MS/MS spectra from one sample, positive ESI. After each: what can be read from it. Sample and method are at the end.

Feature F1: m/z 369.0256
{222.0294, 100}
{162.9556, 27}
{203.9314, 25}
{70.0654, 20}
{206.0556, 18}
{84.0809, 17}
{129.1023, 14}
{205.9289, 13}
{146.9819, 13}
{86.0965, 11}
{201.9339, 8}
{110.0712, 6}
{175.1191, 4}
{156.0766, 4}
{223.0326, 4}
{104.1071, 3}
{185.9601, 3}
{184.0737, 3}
By mass alone: 129.1023 C6H13N2O+, 110.0712 C5H8N3+, 86.0965 C5H12N+, 84.0809 C5H10N+, 70.0654 C4H8N+. Possible markers: 84.0809 (lysine or pipecolate immonium), 70.0654 (proline immonium). Retention 15 s.

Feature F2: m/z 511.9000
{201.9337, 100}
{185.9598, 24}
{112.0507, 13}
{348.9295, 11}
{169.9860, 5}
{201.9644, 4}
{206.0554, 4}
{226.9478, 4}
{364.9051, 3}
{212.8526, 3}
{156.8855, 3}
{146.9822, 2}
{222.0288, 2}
Likely inorganic or metal-containing ion. Retention 16 s.

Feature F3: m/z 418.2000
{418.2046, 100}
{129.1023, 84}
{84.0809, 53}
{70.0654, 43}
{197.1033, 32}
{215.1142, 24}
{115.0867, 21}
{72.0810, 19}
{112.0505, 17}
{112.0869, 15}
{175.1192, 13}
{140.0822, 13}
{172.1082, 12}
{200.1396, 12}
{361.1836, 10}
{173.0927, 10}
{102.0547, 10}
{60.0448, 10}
By mass alone: 172.1082 C7H14N3O2+, 140.0822 C6H10N3O+, 129.1023 C6H13N2O+, 115.0867 C5H11N2O+, 112.0869 C5H10N3+, 112.0505 C4H6N3O+, 102.0547 C4H8NO2+, 84.0809 C5H10N+, 72.0810 C4H10N+, 70.0654 C4H8N+, 60.0448 C2H6NO+. Possible markers: 84.0809 (lysine or pipecolate immonium), 70.0654 (proline immonium). Tentative formulas, best first: C21H29ClN5O2+, score 0.13. Retention 19 s.

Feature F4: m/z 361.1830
{136.0618, 100} <C5H6N5+>
{361.1831, 72} <C13H25N6O6+ precursor>
{70.0654, 31} <C4H8N+>
{158.0925, 25} <C6H12N3O2+>
{175.1190, 14} <C6H15N4O2+>
{72.0811, 14} <C4H10N+>
{129.1021, 13} <C6H13N2O+>
{84.0809, 12} <C5H10N+>
{100.0505, 12} <C3H6N3O+>
{116.0706, 12} <C5H10NO2+>
{215.1141, 12} <C8H15N4O3+>
{112.0870, 10} <C5H10N3+>
{97.0285, 10} <C5H5O2+>
{115.0866, 10} <C5H11N2O+>
{150.0774, 7} <C6H8N5+>
{60.0449, 6} <C2H6NO+>
{102.0550, 5} <C4H8NO2+>
{172.1079, 5} <C7H14N3O2+>
Best ion formula, uncertain: C13H25N6O6+. Retention 20 s.

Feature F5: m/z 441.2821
{84.0809, 100} <C5H10N+>
{155.1178, 33} <C8H15N2O+>
{70.0655, 32} <C4H8N+>
{129.1022, 26} <C6H13N2O+>
{441.2826, 23} <C20H37N6O5+ precursor>
{146.1288, 10} <C6H16N3O+>
{240.1345, 10} <C11H18N3O3+>
{110.0716, 8} <C5H8N3+>
{86.0964, 8} <C5H12N+>
{217.1670, 8}
{313.1884, 7}
{136.0760, 7} <C8H10NO+>
{136.0620, 7} <C5H6N5+>
{84.0447, 4} <C4H6NO+>
{242.1506, 4}
{311.1719, 4}
{424.2583, 3}
{112.0505, 3}
Best ion formula, uncertain: C20H37N6O5+. Retention 25 s.

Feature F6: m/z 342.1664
{70.0655, 100} <C4H8N+>
{227.1025, 37} <C10H15N2O4+>
{199.1078, 29} <C9H15N2O3+>
{84.0810, 18} <C5H10N+>
{116.0706, 16} <C5H10NO2+>
{129.1024, 14} <C6H13N2O+>
{110.0712, 13} <C5H8N3+>
{112.0506, 11} <C4H6N3O+>
{72.0811, 9} <C4H10N+>
{84.0444, 8} <C4H6NO+>
{152.0568, 7}
{86.0965, 6} <C5H12N+>
{342.1680, 4} <C15H24N3O6+ precursor>
{141.1024, 4}
{215.1384, 4}
{71.0688, 2}
[M+H]+ of C15H23N3O6; probably Pro-Glu-Pro, O=C(O)CCC(NC(=O)C1CCCN1)C(=O)N1CCCC1C(=O)O or a near isomer. Class: Polypeptides. Retention 26 s.
Structure candidates for C15H23N3O6 [M+H]+, most likely first: 71% Pro-Glu-Pro, O=C(O)CCC(NC(=O)C1CCCN1)C(=O)N1CCCC1C(=O)O; 29% none of these

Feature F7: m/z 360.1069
{136.0618, 100} <C5H6N5+>
{70.0654, 28} <C4H8N+>
{81.0337, 20} <C5H5O+>
{127.0154, 15} <C2H8O4P+>
{84.0809, 8} <C5H10N+>
{129.1022, 8} <C6H13N2O+>
{98.9842, 8} <H4O4P+>
{86.0966, 4} <C5H12N+>
{130.0500, 3}
{147.0770, 3}
{72.0810, 2}
{141.1020, 2}
{185.0919, 2}
{137.0660, 2}
[M+H]+ of C12H18N5O6P; a weak lead is CCOP(=O)(O)OCC1OC(n2cnc3c(N)ncnc32)CC1O or something close to it. Class: Purine nucleotides. Retention 28 s.
Structure candidates for C12H18N5O6P [M+H]+, most likely first: 23% CCOP(=O)(O)OCC1OC(n2cnc3c(N)ncnc32)CC1O; 15% CCOP(=O)(O)OC1CC(n2cnc3c(N)ncnc32)OC1CO; 62% none of these

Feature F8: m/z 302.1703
{70.0655, 100} <C4H8N+>
{201.1234, 65} <C9H17N2O3+>
{171.1129, 26} <C8H15N2O2+>
{199.1077, 15} <C9H15N2O3+>
{74.0603, 13} <C3H8NO+>
{302.1700, 12} <C13H24N3O5+ precursor>
{202.1076, 10} <C9H16NO4+>
{215.1393, 9} <C10H19N2O3+ (loss of C3H5NO2)>
{157.0973, 8} <C7H13N2O2+>
{185.0923, 7} <C8H13N2O3+>
{172.9523, 6}
{153.1022, 5} <C8H13N2O+>
{104.0707, 5} <C4H10NO2+>
{155.0817, 5} <C7H11N2O2+>
{84.0809, 5} <C5H10N+>
{127.0868, 5} <C6H11N2O+>
{154.9419, 4}
{129.1021, 4} <C6H13N2O+>
C13H24N3O5+; most likely C13H23N3O5 as [M+H]+. No structure assigned. Retention 30 s.

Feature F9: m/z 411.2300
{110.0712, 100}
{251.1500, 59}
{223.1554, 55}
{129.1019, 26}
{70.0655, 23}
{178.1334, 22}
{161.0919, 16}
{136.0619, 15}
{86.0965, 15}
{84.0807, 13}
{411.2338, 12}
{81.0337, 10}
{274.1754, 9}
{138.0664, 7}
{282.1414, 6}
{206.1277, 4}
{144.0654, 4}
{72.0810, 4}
By mass alone: 161.0919 C6H13N2O3+, 138.0664 C6H8N3O+, 136.0619 C5H6N5+, 129.1019 C6H13N2O+, 110.0712 C5H8N3+, 86.0965 C5H12N+, 84.0807 C5H10N+, 81.0337 C5H5O+, 70.0655 C4H8N+. Possible markers: 136.0619 (protonated adenine), 110.0712 (histidine immonium), 70.0655 (proline immonium). Retention 31 s.

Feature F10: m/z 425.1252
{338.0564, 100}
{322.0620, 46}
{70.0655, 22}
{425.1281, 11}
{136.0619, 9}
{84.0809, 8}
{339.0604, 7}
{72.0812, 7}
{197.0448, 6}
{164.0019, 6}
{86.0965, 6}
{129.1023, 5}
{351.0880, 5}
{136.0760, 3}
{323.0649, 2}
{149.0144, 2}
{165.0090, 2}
By mass alone: 136.0619 C5H6N5+, 129.1023 C6H13N2O+, 86.0965 C5H12N+, 84.0809 C5H10N+, 72.0812 C4H10N+, 70.0655 C4H8N+. Possible markers: 70.0655 (proline immonium). Retention 35 s.

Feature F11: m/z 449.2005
{449.2009, 100} <C19H30N4NaO7+ precursor>
{223.1054, 92} <C9H16N2NaO3+>
{70.0655, 28} <C4H8N+>
{180.0266, 19} <C6H7NNaO4+>
{129.1020, 10} <C6H13N2O+>
{224.1093, 4}
{249.0863, 4}
{84.0808, 3}
{136.0617, 3}
{261.9252, 3}
{394.9426, 3}
{170.1240, 2}
{54.9464, 2}
Best ion formula, uncertain: C19H30N4NaO7+. Retention 42 s.

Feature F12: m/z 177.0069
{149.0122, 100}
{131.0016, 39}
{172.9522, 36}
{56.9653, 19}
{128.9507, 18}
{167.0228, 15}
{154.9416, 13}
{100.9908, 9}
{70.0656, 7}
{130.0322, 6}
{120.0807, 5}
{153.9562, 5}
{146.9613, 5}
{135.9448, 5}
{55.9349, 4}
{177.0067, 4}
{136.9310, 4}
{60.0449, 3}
Likely metal adduct ion. Retention 45 s.

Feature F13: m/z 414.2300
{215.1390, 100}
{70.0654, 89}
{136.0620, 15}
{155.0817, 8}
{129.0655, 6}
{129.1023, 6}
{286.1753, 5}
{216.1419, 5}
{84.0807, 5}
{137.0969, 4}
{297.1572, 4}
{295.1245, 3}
By mass alone: 155.0817 C7H11N2O2+, 136.0620 C5H6N5+, 129.1023 C6H13N2O+, 129.0655 C5H9N2O2+, 70.0654 C4H8N+. Possible markers: 70.0654 (proline immonium). Retention 53 s.

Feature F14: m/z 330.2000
{70.0654, 100} <C4H8N+>
{217.1182, 81} <C9H17N2O4+>
{136.0620, 46}
{129.1020, 39} <C6H13N2O+>
{86.0965, 37} <C5H12N+>
{84.0807, 12} <C5H10N+>
{183.1494, 8} <C10H19N2O+>
{211.1435, 7} <C11H19N2O2+>
{240.8250, 7}
{330.2005, 7} <C15H28N3O5+ precursor>
{242.9448, 7}
{98.9540, 6}
{97.0287, 6} <C5H5O2+>
{224.0512, 5}
{98.9835, 5}
{155.1929, 5}
{84.8685, 5}
{95.8689, 5}
Best ion formula, uncertain: C15H28N3O5+. Retention 55 s.
Structure candidates for C15H27N3O5 [M+H]+, most likely first: 7% Ile-Pro-Thr, CCC(C)C(N)C(=O)N1CCCC1C(=O)NC(C(=O)O)C(C)O; 3% Leu-Pro-Thr, CC(C)CC(N)C(=O)N1CCCC1C(=O)NC(C(=O)O)C(C)O; 90% none of these

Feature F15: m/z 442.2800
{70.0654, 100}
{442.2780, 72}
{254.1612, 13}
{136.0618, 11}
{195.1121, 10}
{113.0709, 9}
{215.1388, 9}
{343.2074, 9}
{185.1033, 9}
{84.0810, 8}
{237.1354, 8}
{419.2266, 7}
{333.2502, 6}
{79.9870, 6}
By mass alone: 136.0618 C5H6N5+, 113.0709 C5H9N2O+, 84.0810 C5H10N+, 70.0654 C4H8N+. Possible markers: 70.0654 (proline immonium). Retention 56 s.

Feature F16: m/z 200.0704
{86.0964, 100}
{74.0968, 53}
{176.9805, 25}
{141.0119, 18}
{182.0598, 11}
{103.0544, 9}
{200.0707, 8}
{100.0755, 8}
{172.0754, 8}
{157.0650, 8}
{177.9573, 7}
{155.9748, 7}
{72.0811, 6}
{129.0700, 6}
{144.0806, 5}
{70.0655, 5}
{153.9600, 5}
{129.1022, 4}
Best ion formula, uncertain: C12H10NO2+. The call may need more than this one scan. Much of the strong signal is not assigned to this ion. Retention 58 s.

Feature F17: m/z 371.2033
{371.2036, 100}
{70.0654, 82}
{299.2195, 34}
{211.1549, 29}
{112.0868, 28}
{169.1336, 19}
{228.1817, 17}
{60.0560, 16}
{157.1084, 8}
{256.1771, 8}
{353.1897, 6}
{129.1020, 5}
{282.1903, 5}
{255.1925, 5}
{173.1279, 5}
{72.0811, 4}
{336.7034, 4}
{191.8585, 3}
Tentative formulas, best first: C15H27N6O5+, score 0.84. Top candidate: [M+H]+ of C15H26N6O5. If C15H27N6O5+: fragments: 299.2195 C13H27N6O2+, 256.1771 C11H22N5O2+, 255.1925 C11H23N6O+, 228.1817 C10H22N5O+, 211.1549 C10H19N4O+, 173.1279 C8H17N2O2+, 169.1336 C9H17N2O+, 157.1084 C6H13N4O+, 129.1020 C6H13N2O+, 112.0868 C5H10N3+, 72.0811 C4H10N+, 70.0654 C4H8N+. Retention 58 s.

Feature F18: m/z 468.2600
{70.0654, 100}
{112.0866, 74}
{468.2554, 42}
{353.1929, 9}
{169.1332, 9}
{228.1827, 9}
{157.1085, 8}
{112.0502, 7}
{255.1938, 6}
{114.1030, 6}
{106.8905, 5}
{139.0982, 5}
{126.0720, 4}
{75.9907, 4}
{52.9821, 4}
By mass alone: 169.1332 C9H17N2O+, 157.1085 C6H13N4O+, 114.1030 C5H12N3+, 112.0866 C5H10N3+, 112.0502 C4H6N3O+, 70.0654 C4H8N+. Possible markers: 70.0654 (proline immonium). Tentative formulas, best first: C25H34N5O4+, score 0.48. Retention 58 s.

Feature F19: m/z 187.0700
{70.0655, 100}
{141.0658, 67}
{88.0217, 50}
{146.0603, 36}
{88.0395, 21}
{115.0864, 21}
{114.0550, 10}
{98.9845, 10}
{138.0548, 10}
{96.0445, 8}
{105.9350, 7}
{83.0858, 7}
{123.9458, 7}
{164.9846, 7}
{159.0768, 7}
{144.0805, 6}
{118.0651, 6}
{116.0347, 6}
Losses from the precursor: CH2O2 to 141.0658. By mass alone: 159.0768 C6H11N2O3+, 141.0658 C6H9N2O2+, 138.0548 C7H8NO2+, 118.0651 C8H8N+, 116.0347 C4H6NO3+, 115.0864 C5H11N2O+, 114.0550 C5H8NO2+, 96.0445 C5H6NO+, 88.0395 C3H6NO2+, 70.0655 C4H8N+. Possible markers: 70.0655 (proline immonium). Retention 81 s.

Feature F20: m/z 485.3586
{102.0914, 100} <C5H12NO+>
{485.3578, 31} <C26H49N2O6+ precursor>
{302.1974, 11}
{123.1170, 10} <C9H15+>
{84.0809, 9} <C5H10N+ tetrahydropyridinium (piperidine type)>
{70.0654, 5} <C4H8N+>
{128.1073, 4} <C7H14NO+>
{209.1456, 3}
{142.9353, 2}
{84.0635, 2}
{186.9902, 2}
Likely CC1(C)CC(OC(=O)CCC(=O)OC2CC(C)(C)N(CCO)C(C)(C)C2)CC(C)(C)N1CCO (C26H48N2O6, [M+H]+). Class: Piperidines. Retention 82 s.
Structure candidates for C26H48N2O6 [M+H]+, most likely first: 71% CC1(C)CC(OC(=O)CCC(=O)OC2CC(C)(C)N(CCO)C(C)(C)C2)CC(C)(C)N1CCO; 4% CCON1C(C)(C)CC(OC(=O)CCC(=O)OC2CC(C)(C)N(OCC)C(C)(C)C2)CC1(C)C; 25% none of these

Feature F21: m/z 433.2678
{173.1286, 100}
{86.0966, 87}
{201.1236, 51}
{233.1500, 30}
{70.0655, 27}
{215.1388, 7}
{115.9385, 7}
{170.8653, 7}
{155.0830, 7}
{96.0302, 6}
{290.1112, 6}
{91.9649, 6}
By mass alone: 173.1286 C8H17N2O2+, 86.0966 C5H12N+, 70.0655 C4H8N+. Possible markers: 86.0966 (leucine or isoleucine immonium), 70.0655 (proline immonium). Retention 88 s.

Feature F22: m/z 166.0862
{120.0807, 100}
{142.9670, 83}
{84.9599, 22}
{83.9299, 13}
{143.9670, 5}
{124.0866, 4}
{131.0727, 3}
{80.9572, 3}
[M+H]+ of C9H11NO2; a weak lead is Phenylalanine, NC(Cc1ccccc1)C(=O)O or something close to it. Much of the strong signal is not assigned to this ion. Retention 90 s.

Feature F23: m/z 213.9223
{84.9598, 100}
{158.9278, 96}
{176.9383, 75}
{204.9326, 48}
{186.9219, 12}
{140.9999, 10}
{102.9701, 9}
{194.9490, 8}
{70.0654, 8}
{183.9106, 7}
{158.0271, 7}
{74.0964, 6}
Likely inorganic or metal-containing ion. Retention 97 s.

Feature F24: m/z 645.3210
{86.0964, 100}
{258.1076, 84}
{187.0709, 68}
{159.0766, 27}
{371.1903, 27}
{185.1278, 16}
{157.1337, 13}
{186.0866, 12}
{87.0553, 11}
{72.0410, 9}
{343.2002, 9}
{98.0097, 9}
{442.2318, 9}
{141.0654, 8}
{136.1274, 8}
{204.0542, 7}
By mass alone: 159.0766 C6H11N2O3+, 157.1337 C8H17N2O+, 141.0654 C6H9N2O2+, 87.0553 C3H7N2O+, 86.0964 C5H12N+. Possible markers: 86.0964 (leucine or isoleucine immonium). Retention 114 s.

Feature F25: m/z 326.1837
{156.0767, 100} <C6H10N3O2+>
{110.0714, 60} <C5H8N3+>
{70.0654, 40} <C4H8N+>
{86.0966, 26} <C5H12N+>
{89.0599, 25}
{129.1026, 25} <C6H13N2O+>
{72.0810, 22} <C4H10N+>
{143.1183, 19} <C7H15N2O+>
{84.0810, 17} <C5H10N+>
{120.0807, 7} <C8H10N+>
{133.0861, 7}
{296.1592, 6}
{227.0775, 5} <C8H11N4O4+ (loss of C6H13N)>
{60.0742, 4}
[M+H]+ of C14H23N5O4; a weak lead is CC(N)C(=O)NC(C(=O)NC(Cc1cnc[nH]1)C(=O)O)C(C)C or something close to it. Class: Polypeptides. Retention 136 s.
Structure candidates for C14H23N5O4 [M+H]+, most likely first: 56% CC(N)C(=O)NC(C(=O)NC(Cc1cnc[nH]1)C(=O)O)C(C)C; 44% none of these

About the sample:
Organism or sample type: Mus musculus
Mass spectrometer: Q Exactive
Preparation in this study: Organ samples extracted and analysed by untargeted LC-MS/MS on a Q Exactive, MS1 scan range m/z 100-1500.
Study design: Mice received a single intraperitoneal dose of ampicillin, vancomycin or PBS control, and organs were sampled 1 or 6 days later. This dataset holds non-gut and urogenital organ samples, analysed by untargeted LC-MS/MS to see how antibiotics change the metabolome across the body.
Material: spleen
Sex: female
Project: ABX 3D Mouse Plates 22-28
